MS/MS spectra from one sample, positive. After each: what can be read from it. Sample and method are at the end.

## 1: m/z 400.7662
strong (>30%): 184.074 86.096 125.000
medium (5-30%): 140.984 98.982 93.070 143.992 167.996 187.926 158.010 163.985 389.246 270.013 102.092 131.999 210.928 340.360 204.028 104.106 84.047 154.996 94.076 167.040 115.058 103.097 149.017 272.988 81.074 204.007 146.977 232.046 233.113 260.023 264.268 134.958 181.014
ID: By mass alone: 102.092 C5H12NO+, 93.070 C7H9+, 86.096 C5H12N+. Retention time: 5.1 min.

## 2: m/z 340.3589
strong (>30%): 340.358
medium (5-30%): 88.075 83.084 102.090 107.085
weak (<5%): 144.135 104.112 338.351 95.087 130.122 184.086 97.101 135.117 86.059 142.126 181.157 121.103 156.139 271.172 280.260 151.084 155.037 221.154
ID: [M+H]+ of C22H45NO; a weak lead is Docosanamide, CCCCCCCCCCCCCCCCCCCCCC(N)=O or something close to it. Retention time: 5.2 min.

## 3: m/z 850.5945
strong (>30%): 184.074
medium (5-30%): 86.097 [C5H12N+] 125.000 146.982 185.077
weak (<5%): 669.483 [C38H70O7P+]
ID: Tentatively the lipid PC 40:6;O (C48H84NO9P, [M+H]+). (p = 0.67). Retention time: 5.2 min.

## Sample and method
Acquired on: maXis
Preparation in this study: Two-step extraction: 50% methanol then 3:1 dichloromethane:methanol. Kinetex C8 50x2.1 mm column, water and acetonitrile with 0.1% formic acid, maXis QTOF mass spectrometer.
Sample: run type: pooled QC
Title: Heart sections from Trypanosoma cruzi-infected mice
